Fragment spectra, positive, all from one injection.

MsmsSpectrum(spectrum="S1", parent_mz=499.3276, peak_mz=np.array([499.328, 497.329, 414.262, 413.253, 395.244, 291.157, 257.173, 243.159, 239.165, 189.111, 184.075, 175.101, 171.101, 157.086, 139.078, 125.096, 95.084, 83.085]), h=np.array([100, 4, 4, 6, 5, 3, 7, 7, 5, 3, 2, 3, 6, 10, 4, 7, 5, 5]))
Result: Fragments with one fitting formula: 83.085 C6H11+. Formula: undetermined. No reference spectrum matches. Retention 557 s.

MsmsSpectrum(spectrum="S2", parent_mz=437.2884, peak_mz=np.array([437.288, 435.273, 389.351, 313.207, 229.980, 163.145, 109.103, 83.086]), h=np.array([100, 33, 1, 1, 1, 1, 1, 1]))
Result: Tentative composition C23H42NaO6+. Retention 554 s.

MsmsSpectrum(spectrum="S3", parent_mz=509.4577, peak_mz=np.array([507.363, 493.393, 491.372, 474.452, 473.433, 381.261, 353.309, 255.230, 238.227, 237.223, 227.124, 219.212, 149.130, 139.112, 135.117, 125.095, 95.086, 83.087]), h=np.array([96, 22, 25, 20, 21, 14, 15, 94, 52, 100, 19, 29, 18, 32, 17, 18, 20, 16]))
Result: Tentative composition C32H61O4+. This scan alone may not settle the call. Retention 560 s.

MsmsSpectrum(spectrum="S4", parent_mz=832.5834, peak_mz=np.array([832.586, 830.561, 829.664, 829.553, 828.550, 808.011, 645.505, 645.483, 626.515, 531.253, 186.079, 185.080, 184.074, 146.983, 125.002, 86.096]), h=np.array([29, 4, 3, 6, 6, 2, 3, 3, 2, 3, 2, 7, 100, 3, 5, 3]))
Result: Likely the lipid PC 40:7 (C48H82NO8P, [M+H]+). This scan alone may not settle the call. Estimated probability 0.85. Retention 550 s.
Fragment ions: 832.586 C48H83NO8P+ (precursor); 184.074 C5H15NO4P+

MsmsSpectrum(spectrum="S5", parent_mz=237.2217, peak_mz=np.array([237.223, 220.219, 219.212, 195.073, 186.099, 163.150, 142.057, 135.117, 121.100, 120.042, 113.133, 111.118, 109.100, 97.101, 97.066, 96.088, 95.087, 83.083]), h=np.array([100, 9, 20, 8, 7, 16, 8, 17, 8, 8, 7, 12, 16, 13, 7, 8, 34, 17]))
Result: Tentatively the lipid FA 16:1 (C16H30O2, [M+H-H2O]+). Retention 557 s.

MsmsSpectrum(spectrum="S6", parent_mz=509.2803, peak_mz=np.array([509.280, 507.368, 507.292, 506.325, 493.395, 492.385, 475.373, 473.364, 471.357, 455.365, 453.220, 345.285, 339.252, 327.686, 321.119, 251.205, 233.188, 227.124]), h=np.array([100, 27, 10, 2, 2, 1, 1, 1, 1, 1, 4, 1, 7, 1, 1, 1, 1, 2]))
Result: Tentative composition C29H43NaO4P+. Another ion of the same compound would help confirm this. Retention 548 s.

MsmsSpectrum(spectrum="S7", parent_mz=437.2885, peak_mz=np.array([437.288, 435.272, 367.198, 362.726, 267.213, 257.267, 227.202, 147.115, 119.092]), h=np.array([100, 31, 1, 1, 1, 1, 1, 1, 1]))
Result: The ion is C23H42NaO6+. Another ion of the same compound would help confirm this. Retention 556 s.

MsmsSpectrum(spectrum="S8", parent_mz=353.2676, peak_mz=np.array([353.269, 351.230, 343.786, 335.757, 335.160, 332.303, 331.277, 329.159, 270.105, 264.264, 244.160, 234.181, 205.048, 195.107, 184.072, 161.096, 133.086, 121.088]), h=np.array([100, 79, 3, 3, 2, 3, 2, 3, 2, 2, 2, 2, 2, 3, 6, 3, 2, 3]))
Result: The ion is C19H38NaO4+. Another ion of the same compound would help confirm this. Retention 566 s.

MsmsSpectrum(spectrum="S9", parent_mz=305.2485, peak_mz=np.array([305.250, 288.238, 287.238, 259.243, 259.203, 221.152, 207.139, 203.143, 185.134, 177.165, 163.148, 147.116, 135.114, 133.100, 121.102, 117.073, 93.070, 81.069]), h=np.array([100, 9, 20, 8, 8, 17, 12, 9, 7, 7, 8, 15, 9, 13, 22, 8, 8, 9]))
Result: The ion is C20H33O2+. This scan alone may not settle the call. Retention 572 s.

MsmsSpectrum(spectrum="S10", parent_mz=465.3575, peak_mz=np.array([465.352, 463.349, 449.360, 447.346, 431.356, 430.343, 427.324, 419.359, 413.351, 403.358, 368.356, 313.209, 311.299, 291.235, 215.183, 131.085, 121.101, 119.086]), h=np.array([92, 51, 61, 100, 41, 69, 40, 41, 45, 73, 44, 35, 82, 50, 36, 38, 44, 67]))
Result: Neutral losses: H2O to 447.346. Fragments with one fitting formula: 121.101 C9H13+, 119.086 C9H11+. Formula: undetermined. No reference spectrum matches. Retention 547 s.

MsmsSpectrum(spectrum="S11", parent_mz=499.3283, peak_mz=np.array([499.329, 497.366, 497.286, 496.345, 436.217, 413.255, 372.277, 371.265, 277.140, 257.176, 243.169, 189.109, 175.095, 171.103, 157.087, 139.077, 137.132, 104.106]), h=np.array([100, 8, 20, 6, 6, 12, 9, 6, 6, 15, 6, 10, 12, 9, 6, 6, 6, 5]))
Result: Fragments with one fitting formula: 137.132 C10H17+. Formula: undetermined. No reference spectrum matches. Retention 559 s.

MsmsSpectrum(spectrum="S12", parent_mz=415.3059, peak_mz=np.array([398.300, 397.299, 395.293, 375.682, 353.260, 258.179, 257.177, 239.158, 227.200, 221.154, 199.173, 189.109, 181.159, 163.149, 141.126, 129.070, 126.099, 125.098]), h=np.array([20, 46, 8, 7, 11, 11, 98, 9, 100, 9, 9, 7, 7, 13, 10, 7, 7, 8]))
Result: Tentative composition C23H43O6+. Retention 556 s.

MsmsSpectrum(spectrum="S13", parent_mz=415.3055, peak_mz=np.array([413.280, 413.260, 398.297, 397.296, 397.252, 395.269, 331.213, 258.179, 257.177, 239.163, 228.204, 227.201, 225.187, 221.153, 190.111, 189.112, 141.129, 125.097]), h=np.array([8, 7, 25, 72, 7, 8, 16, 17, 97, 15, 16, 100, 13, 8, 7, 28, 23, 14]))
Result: Neutral losses: H2O to 397.296. Formula candidates: C23H43O6+ (score 0.88, explains 47%). Top candidate: [M+H]+ of C23H42O6. If C23H43O6+: fragment formulas: 397.296 C23H41O5+, 331.213 C17H31O6+, 257.177 C14H25O4+, 227.201 C14H27O2+, 189.112 C9H17O4+, 125.097 C8H13O+. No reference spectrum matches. Retention 555 s.

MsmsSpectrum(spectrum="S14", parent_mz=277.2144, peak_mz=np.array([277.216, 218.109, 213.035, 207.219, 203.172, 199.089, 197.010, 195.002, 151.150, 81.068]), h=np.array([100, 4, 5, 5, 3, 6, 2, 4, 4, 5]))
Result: The ion is C16H30NaO2+. Another ion of the same compound would help confirm this. Retention 558 s.

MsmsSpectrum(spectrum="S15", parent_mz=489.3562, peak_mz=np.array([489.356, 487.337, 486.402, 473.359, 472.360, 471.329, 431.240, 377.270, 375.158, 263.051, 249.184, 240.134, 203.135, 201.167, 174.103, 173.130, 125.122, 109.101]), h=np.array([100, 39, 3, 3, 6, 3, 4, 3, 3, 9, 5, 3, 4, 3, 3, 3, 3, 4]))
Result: Tentative composition C28H50NaO5+. This scan alone may not settle the call. Retention 563 s.

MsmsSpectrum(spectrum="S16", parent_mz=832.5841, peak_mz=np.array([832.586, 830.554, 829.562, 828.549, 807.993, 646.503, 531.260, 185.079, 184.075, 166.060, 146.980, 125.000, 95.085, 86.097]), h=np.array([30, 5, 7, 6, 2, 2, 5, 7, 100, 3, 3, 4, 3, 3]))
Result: The ion is C48H83NO8P+. This scan alone may not settle the call. Retention 548 s.

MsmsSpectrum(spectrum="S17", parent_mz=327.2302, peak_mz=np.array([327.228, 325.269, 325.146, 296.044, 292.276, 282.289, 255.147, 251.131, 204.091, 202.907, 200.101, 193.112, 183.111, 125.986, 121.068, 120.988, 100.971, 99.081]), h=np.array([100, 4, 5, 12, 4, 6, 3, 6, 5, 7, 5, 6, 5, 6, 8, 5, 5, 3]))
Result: Tentative composition C20H32NaO2+. This scan alone may not settle the call. Retention 575 s.

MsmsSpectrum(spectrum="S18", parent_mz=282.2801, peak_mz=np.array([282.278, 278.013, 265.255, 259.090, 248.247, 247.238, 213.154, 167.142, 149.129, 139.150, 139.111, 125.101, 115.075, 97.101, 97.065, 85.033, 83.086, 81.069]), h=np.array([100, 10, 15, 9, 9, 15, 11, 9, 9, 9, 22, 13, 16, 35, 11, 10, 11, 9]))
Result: C18H36NO+; most likely C18H35NO as [M+H]+. No structure assigned. Retention 569 s.

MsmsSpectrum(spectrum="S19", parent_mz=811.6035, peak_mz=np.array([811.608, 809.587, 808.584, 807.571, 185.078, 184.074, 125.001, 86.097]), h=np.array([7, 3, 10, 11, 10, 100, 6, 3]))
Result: Likely the lipid PC 38:4 (C46H84NO8P, [M+H]+). What was isolated is the M+1 isotope of that ion. Estimated probability 0.84. Retention 548 s.

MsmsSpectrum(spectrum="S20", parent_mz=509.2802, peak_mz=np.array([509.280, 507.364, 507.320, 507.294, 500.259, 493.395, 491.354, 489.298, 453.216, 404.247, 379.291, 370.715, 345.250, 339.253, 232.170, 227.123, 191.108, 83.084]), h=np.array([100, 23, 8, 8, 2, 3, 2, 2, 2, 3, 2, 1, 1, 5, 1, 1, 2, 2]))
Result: Tentative composition C29H43NaO4P+. Another ion of the same compound would help confirm this. Retention 549 s.

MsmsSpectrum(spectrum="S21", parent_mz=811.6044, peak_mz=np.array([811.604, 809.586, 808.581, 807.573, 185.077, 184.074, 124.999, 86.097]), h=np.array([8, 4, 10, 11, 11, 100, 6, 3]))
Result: Lipid PC 38:4 (C46H84NO8P, [M+H]+); chains and positions are not fixed. What was isolated is the M+1 isotope of that ion. Estimated probability 0.90. Retention 549 s.

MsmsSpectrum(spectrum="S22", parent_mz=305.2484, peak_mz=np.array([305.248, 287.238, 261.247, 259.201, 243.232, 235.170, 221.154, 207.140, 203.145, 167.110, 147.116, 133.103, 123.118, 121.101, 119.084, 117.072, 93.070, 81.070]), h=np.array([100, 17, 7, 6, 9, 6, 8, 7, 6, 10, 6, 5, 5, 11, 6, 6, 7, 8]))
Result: The ion is C20H33O2+. Retention 574 s.

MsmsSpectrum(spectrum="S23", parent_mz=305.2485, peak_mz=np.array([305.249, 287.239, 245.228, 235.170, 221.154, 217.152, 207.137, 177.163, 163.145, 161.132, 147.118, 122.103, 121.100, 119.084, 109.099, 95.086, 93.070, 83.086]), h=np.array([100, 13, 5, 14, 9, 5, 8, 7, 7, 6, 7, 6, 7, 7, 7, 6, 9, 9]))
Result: The ion is C20H33O2+. Retention 571 s.

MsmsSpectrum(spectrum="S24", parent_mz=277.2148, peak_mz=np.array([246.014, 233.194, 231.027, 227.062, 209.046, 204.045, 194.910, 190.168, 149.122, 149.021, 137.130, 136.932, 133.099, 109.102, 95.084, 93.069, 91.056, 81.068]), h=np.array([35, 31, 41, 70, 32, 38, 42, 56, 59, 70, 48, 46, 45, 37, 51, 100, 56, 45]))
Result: Fragments with one fitting formula: 109.102 C8H13+. Formula: undetermined. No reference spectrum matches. Retention 560 s.

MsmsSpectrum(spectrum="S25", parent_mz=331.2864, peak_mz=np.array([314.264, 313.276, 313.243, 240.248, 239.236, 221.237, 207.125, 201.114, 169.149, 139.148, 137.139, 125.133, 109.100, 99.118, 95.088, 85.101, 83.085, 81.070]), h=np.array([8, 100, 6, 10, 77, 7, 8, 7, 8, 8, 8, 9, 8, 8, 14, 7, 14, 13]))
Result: C19H39O4+; most likely C19H38O4 as [M+H]+. No structure assigned. Estimated probability 0.77. Retention 556 s.
Fragment ions: 313.276 C19H37O3+ loss of H2O; 239.236 C16H31O+ loss of C3H8O3; 139.148 C10H19+ loss of C9H20O4; 125.133 C9H17+; 85.101 C6H13+; 83.085 C6H11+; 81.070 C6H9+

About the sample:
Organism or sample type: Homo sapiens
Acquired on: maXis 4G
Preparation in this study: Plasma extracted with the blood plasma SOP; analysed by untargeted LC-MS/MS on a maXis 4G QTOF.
Clinical group: liver cirrhosis
Material: blood plasma
Study: Nobel twin study blood plasma
Accession: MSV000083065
